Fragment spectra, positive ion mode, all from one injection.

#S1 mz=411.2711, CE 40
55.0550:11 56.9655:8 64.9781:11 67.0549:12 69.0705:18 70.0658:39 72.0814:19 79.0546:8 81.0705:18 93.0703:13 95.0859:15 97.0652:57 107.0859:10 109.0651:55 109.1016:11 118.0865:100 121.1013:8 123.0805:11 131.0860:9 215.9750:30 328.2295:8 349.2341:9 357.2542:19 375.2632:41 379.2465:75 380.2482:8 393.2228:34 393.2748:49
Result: Precursor loses CH4O to 379.2465. By mass alone: 131.0860 C10H11+, 121.1013 C9H13+, 118.0865 C5H12NO2+, 109.1016 C8H13+, 109.0651 C7H9O+, 107.0859 C8H11+, 97.0652 C6H9O+, 95.0859 C7H11+, 93.0703 C7H9+, 81.0705 C6H9+, 79.0546 C6H7+, 72.0814 C4H10N+, 70.0658 C4H8N+, 69.0705 C5H9+, 67.0549 C5H7+, 55.0550 C4H7+. Commonly read as 70.0658 (proline immonium), though other structures fit. The spectrum may be mixed. Retention time: 374 s.

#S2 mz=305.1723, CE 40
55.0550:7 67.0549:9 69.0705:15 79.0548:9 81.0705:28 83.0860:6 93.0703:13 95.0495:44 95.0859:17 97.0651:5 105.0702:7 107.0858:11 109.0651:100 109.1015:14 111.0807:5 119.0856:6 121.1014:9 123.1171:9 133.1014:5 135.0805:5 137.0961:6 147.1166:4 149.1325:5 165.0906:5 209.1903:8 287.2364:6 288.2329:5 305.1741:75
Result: C16H26NaO4+; most likely C16H26O4 as [M+Na]+. No structure assigned. The spectrum may be mixed. Retention time: 374 s.
Peak assignments: 305.1741 = C16H26NaO4+ (precursor) | 209.1903 = C14H25O+ (C2HNaO3 lost) | 165.0906 = C10H13O2+ (C6H13NaO2 lost) | 149.1325 = C11H17+ (C5H9NaO4 lost) | 147.1166 = C11H15+ (C5H11NaO4 lost) | 137.0961 = C9H13O+ (C7H13NaO3 lost) | 135.0805 = C9H11O+ (C7H15NaO3 lost) | 133.1014 = C10H13+ (C6H13NaO4 lost) | 123.1171 = C9H15+ (C7H11NaO4 lost) | 121.1014 = C9H13+ (C7H13NaO4 lost) | 119.0856 = C9H11+ (C7H15NaO4 lost) | 111.0807 = C7H11O+ (C9H15NaO3 lost) | 109.1015 = C8H13+ (C8H13NaO4 lost) | 109.0651 = C7H9O+ (C9H17NaO3 lost) | 107.0858 = C8H11+ (C8H15NaO4 lost) | 105.0702 = C8H9+ | 97.0651 = C6H9O+ | 95.0859 = C7H11+ | 95.0495 = C6H7O+ | 93.0703 = C7H9+ | 83.0860 = C6H11+ | 81.0705 = C6H9+ | 79.0548 = C6H7+ | 69.0705 = C5H9+ | 67.0549 = C5H7+ | 55.0550 = C4H7+

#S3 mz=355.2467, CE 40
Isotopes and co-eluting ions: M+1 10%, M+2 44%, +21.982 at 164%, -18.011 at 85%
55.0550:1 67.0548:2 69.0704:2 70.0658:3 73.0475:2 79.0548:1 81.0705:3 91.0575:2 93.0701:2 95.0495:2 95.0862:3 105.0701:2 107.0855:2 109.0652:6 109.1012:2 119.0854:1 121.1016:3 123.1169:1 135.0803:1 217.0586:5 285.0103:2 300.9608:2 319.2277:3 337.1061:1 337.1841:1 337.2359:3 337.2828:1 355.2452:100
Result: Precursor loses H2O to 337.2359. By mass alone: 123.1169 C9H15+, 121.1016 C9H13+, 119.0854 C9H11+, 109.1012 C8H13+, 109.0652 C7H9O+, 107.0855 C8H11+, 105.0701 C8H9+, 95.0862 C7H11+, 95.0495 C6H7O+, 93.0701 C7H9+, 81.0705 C6H9+, 79.0548 C6H7+, 70.0658 C4H8N+, 69.0704 C5H9+, 67.0548 C5H7+, 55.0550 C4H7+. Commonly read as 70.0658 (proline immonium), though other structures fit. Retention time: 374 s.

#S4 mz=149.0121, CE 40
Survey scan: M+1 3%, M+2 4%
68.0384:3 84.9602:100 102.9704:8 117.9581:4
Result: Likely inorganic or metal-containing ion. Retention time: 375 s.

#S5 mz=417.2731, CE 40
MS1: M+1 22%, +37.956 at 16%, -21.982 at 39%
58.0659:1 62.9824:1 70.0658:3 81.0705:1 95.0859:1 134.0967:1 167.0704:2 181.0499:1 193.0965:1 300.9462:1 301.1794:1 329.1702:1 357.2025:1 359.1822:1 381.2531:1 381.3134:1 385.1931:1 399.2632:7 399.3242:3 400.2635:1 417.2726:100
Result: C22H38N2NaO4+; most likely C22H38N2O4 as [M+Na]+. No structure assigned. Another ion of the same compound would help confirm this. Retention time: 375 s.
Peak assignments: 417.2726 = C22H38N2NaO4+ (precursor) | 399.2632 = C22H36N2NaO3+ (H2O lost) | 181.0499 = C9H9O4+ | 167.0704 = C9H11O3+ | 134.0967 = C9H12N+ | 95.0859 = C7H11+ | 81.0705 = C6H9+ | 70.0658 = C4H8N+ | 58.0659 = C3H8N+

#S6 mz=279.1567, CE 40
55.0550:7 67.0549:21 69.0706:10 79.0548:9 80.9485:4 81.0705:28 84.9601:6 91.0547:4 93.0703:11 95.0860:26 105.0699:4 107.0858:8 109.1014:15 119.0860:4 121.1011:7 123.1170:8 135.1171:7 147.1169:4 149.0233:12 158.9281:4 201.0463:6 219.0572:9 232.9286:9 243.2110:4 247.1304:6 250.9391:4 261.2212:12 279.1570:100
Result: Ion formula probably C14H24NaO4+. The spectrum may be mixed. Retention time: 375 s.
Peak assignments: 279.1570 = C14H24NaO4+ (precursor) | 247.1304 = C13H20NaO3+ (CH4O lost) | 147.1169 = C11H15+ (C3H9NaO4 lost) | 135.1171 = C10H15+ (C4H9NaO4 lost) | 123.1170 = C9H15+ (C5H9NaO4 lost) | 121.1011 = C9H13+ (C5H11NaO4 lost) | 119.0860 = C9H11+ (C5H13NaO4 lost) | 109.1014 = C8H13+ (C6H11NaO4 lost) | 107.0858 = C8H11+ (C6H13NaO4 lost) | 105.0699 = C8H9+ (C6H15NaO4 lost) | 95.0860 = C7H11+ (C7H13NaO4 lost) | 93.0703 = C7H9+ (C7H15NaO4 lost) | 91.0547 = C7H7+ (C7H17NaO4 lost) | 81.0705 = C6H9+ (C8H15NaO4 lost) | 79.0548 = C6H7+ | 69.0706 = C5H9+ | 67.0549 = C5H7+ | 55.0550 = C4H7+

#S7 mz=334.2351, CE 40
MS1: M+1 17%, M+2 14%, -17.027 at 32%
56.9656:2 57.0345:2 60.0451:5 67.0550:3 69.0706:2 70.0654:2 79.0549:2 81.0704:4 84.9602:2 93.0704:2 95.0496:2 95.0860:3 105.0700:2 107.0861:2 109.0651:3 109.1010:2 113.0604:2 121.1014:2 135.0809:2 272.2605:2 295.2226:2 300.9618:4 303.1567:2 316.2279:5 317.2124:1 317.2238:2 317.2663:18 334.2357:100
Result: By mass alone: 121.1014 C9H13+, 113.0604 C6H9O2+, 109.1010 C8H13+, 109.0651 C7H9O+, 107.0861 C8H11+, 105.0700 C8H9+, 95.0860 C7H11+, 95.0496 C6H7O+, 93.0704 C7H9+, 81.0704 C6H9+, 79.0549 C6H7+, 70.0654 C4H8N+, 69.0706 C5H9+, 67.0550 C5H7+, 60.0451 C2H6NO+. Retention time: 376 s.

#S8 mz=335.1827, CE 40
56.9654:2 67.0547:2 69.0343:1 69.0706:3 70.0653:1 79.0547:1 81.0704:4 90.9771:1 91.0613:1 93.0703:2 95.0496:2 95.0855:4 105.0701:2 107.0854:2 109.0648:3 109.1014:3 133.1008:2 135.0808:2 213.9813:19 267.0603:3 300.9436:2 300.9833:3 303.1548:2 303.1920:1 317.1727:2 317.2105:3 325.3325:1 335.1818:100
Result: Ion formula probably C17H28NaO5+. The call may need more than this one scan. The spectrum may be mixed. Retention time: 376 s.

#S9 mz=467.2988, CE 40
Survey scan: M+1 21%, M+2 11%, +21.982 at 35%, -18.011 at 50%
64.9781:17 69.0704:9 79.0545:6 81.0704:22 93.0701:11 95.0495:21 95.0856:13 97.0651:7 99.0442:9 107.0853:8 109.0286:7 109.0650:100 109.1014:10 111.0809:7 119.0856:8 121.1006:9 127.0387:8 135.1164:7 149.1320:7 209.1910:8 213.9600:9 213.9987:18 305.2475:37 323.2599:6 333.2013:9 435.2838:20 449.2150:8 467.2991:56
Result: Precursor loses C6H10O5 to 305.2475. By mass alone: 135.1164 C10H15+, 119.0856 C9H11+, 111.0809 C7H11O+, 109.1014 C8H13+, 109.0650 C7H9O+, 109.0286 C6H5O2+, 107.0853 C8H11+, 99.0442 C5H7O2+, 97.0651 C6H9O+, 95.0856 C7H11+, 95.0495 C6H7O+, 93.0701 C7H9+, 81.0704 C6H9+, 79.0545 C6H7+, 69.0704 C5H9+. Retention time: 376 s.

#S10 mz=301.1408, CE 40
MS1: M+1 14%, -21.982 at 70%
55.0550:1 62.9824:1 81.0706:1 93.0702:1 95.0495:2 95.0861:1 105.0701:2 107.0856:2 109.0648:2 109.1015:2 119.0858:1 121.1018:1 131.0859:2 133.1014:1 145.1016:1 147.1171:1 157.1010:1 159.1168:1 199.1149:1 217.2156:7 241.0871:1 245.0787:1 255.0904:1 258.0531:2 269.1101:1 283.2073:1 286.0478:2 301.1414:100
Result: Ion formula probably C16H22NaO4+. Retention time: 376 s.
Peak assignments: 301.1414 = C16H22NaO4+ (precursor) | 245.0787 = C12H14NaO4+ (C4H8 lost) | 159.1168 = C12H15+ (C4H7NaO4 lost) | 157.1010 = C12H13+ (C4H9NaO4 lost) | 147.1171 = C11H15+ (C5H7NaO4 lost) | 145.1016 = C11H13+ (C5H9NaO4 lost) | 133.1014 = C10H13+ (C6H9NaO4 lost) | 131.0859 = C10H11+ (C6H11NaO4 lost) | 121.1018 = C9H13+ (C7H9NaO4 lost) | 119.0858 = C9H11+ (C7H11NaO4 lost) | 109.1015 = C8H13+ (C8H9NaO4 lost) | 109.0648 = C7H9O+ (C9H13NaO3 lost) | 107.0856 = C8H11+ (C8H11NaO4 lost) | 105.0701 = C8H9+ (C8H13NaO4 lost) | 95.0861 = C7H11+ | 95.0495 = C6H7O+ | 93.0702 = C7H9+ | 81.0706 = C6H9+ | 55.0550 = C4H7+

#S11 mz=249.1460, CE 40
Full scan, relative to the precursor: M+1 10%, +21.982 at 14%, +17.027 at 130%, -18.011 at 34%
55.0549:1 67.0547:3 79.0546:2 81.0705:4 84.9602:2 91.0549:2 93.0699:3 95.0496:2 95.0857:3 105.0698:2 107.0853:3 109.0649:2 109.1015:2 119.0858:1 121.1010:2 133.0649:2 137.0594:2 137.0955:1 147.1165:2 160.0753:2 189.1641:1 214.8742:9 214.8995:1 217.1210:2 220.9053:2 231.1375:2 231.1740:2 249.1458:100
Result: Composition C13H22NaO3+; not identified further. Another ion of the same compound would help confirm this. Retention time: 376 s.
Peak assignments: 249.1458 = C13H22NaO3+ (precursor) | 217.1210 = C12H18NaO2+ (CH4O lost) | 147.1165 = C11H15+ (C2H7NaO3 lost) | 137.0955 = C9H13O+ (C4H9NaO2 lost) | 137.0594 = C8H9O2+ (C5H13NaO lost) | 133.0649 = C9H9O+ (C4H13NaO2 lost) | 121.1010 = C9H13+ (C4H9NaO3 lost) | 119.0858 = C9H11+ (C4H11NaO3 lost) | 109.1015 = C8H13+ (C5H9NaO3 lost) | 109.0649 = C7H9O+ (C6H13NaO2 lost) | 107.0853 = C8H11+ (C5H11NaO3 lost) | 105.0698 = C8H9+ (C5H13NaO3 lost) | 95.0857 = C7H11+ (C6H11NaO3 lost) | 95.0496 = C6H7O+ (C7H15NaO2 lost) | 93.0699 = C7H9+ (C6H13NaO3 lost) | 91.0549 = C7H7+ (C6H15NaO3 lost) | 81.0705 = C6H9+ (C7H13NaO3 lost) | 79.0546 = C6H7+ (C7H15NaO3 lost) | 67.0547 = C5H7+ (C8H15NaO3 lost) | 55.0549 = C4H7+ (C9H15NaO3 lost)

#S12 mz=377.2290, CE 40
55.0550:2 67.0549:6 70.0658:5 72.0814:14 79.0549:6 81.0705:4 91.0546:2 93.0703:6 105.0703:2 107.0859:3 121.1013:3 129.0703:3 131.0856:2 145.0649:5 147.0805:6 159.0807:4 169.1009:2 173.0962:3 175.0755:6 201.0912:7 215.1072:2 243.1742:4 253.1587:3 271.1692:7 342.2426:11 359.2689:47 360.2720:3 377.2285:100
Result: By mass alone: 169.1009 C13H13+, 131.0856 C10H11+, 129.0703 C10H9+, 121.1013 C9H13+, 107.0859 C8H11+, 105.0703 C8H9+, 93.0703 C7H9+, 91.0546 C7H7+, 81.0705 C6H9+, 79.0549 C6H7+, 72.0814 C4H10N+, 70.0658 C4H8N+, 67.0549 C5H7+. The spectrum may be mixed. Retention time: 376 s.

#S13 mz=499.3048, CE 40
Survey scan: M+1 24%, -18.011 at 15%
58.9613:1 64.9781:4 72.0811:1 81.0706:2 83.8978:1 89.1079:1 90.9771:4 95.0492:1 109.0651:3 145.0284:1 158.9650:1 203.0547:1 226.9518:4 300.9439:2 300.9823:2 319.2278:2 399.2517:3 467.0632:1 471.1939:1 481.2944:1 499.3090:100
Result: Precursor loses H2O to 481.2944. By mass alone: 109.0651 C7H9O+, 89.1079 C4H13N2+, 81.0706 C6H9+, 72.0811 C4H10N+. Retention time: 376 s.

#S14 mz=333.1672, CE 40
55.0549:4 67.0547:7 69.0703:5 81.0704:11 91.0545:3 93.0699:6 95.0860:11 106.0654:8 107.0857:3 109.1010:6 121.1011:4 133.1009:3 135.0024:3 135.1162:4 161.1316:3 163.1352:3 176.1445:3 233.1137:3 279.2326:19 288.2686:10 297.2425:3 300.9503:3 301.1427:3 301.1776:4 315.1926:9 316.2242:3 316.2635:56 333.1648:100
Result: C17H26NaO5+; most likely C17H26O5 as [M+Na]+. No structure assigned. The spectrum may be mixed. Retention time: 376 s.

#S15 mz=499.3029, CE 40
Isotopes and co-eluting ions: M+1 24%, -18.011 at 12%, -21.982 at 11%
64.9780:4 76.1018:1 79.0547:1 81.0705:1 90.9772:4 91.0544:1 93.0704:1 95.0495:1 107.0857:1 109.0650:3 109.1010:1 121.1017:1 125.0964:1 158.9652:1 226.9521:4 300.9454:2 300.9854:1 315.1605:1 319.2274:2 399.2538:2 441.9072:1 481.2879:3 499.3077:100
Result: By mass alone: 125.0964 C8H13O+, 121.1017 C9H13+, 109.1010 C8H13+, 109.0650 C7H9O+, 107.0857 C8H11+, 95.0495 C6H7O+, 93.0704 C7H9+, 91.0544 C7H7+, 81.0705 C6H9+, 79.0547 C6H7+. Commonly read as 91.0544 (benzyl or tropylium), though other structures fit. Retention time: 377 s.

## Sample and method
Organism: Triticum aestivum
Instrument: Thermo Q Exactive HF-X Orbitrap
Material: grain
Strain: Zhoumai 22
Extract: 80% methanol
Method: positive polarity, C18
Sample metadata: cultivar: ZM22; chromatography: Reversed phase; Thermo Hypersil GOLD C18 (100 x 2.1mm, 1.9um)
Dataset: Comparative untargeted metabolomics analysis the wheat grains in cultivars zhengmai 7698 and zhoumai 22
